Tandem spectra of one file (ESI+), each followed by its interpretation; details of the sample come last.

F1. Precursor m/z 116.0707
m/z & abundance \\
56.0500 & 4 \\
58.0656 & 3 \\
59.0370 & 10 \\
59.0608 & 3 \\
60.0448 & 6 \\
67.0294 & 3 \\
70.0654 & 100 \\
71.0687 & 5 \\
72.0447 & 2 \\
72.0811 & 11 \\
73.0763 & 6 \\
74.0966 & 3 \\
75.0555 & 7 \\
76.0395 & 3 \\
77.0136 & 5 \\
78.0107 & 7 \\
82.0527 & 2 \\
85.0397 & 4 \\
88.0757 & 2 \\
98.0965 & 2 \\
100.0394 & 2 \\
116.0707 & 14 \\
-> Mass differences fit CO2 to 72.0811, CH2O2 to 70.0654. Likely Proline, O=C(O)C1CCCN1 (C5H9NO2, [M+H]+). Likely class: Carboxylic acids and derivatives. Eluted at 402 s.
Candidates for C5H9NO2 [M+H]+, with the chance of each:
  Proline, O=C(O)C1CCCN1 71%
  2-(prop-1-enylamino)acetic acid, CC=CNCC(=O)O 5%
  not listed 24%

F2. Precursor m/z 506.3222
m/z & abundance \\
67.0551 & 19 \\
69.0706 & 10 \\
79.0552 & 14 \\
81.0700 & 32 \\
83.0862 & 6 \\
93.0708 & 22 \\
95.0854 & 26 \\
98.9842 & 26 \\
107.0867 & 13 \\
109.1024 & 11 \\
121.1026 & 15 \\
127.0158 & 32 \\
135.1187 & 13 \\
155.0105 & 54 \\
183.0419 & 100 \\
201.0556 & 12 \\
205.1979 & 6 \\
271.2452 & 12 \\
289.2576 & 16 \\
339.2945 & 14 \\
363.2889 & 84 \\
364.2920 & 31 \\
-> Best ion formula, uncertain: C25H49NO7P+. This ion alone may not settle the call. Eluted at 404 s.

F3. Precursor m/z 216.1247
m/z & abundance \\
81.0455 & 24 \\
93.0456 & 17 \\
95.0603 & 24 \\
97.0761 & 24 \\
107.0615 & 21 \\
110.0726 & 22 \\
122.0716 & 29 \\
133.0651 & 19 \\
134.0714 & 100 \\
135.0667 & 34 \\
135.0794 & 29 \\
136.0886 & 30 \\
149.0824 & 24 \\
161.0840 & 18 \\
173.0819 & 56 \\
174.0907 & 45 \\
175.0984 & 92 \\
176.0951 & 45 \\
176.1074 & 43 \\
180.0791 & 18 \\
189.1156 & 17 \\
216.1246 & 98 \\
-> Best ion formula, uncertain: C11H14N5+. The call may need more than this one scan. Eluted at 405 s.

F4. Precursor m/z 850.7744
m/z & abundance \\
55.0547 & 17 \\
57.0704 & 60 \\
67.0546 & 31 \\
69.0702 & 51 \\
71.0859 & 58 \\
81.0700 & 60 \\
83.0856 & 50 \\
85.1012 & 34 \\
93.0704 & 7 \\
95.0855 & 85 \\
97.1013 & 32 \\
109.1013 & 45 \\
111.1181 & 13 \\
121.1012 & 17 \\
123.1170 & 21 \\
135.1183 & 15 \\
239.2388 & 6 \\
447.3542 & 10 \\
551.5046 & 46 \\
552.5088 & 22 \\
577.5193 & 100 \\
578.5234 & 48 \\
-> Best ion formula, uncertain: C53H102NO6+. Eluted at 405 s.

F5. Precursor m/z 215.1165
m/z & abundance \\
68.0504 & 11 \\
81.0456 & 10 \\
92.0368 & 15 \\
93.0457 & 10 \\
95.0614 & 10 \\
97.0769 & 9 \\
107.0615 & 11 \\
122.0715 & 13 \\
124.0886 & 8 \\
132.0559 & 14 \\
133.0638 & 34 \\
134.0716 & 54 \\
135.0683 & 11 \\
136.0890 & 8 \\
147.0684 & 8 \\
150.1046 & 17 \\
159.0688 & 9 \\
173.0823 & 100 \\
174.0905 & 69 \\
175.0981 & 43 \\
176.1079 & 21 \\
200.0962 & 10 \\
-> Fragments with one fitting formula: 95.0614 C5H7N2+, 81.0456 C4H5N2+, 68.0504 C4H6N+. No confident formula. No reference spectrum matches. Eluted at 406 s.

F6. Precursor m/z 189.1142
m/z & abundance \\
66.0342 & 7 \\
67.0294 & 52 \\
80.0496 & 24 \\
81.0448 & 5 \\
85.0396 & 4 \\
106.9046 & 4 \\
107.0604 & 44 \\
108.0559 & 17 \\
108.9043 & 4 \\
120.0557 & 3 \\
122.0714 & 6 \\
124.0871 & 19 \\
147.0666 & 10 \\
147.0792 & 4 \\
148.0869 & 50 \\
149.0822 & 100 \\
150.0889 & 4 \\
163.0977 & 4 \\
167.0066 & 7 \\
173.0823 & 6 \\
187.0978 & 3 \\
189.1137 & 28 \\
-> Mass differences fit C3H6 to 147.0666. Best ion formula, uncertain: C10H13N4+. Eluted at 407 s.

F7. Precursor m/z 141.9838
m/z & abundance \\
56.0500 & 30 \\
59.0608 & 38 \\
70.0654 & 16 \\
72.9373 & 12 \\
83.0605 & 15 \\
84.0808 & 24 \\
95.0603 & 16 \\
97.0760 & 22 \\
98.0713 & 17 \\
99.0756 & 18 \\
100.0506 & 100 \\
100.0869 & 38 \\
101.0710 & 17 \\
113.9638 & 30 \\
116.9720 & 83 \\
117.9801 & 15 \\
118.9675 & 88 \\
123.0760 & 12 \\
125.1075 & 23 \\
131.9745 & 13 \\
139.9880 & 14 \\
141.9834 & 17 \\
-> No confident formula. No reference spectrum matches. Eluted at 409 s.

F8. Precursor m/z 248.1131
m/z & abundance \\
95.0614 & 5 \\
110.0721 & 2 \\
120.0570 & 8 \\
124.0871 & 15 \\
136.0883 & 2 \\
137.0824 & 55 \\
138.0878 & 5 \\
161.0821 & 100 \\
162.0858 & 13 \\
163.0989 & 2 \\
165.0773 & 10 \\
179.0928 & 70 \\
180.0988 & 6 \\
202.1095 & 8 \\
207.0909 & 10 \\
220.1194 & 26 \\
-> Mass differences fit CO to 220.1194. Best ion formula, uncertain: C11H14N5O2+. Eluted at 410 s.

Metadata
Sample origin: Mus musculus
Instrument: Q-Exactive
Preparation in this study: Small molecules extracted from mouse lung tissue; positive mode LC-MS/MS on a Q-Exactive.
Method: positive mode LC-MS/MS, Q-Exactive
Medium: high-fat diet
Latitude and longitude as deposited: 32.84 N, 117.26 W
Genotype: LDLR knockout
Setting: On counter
Time: 6 weeks
Treatment: air control
Material: lung tissue
Title: Mouse Lung Tissue Extract
Accession: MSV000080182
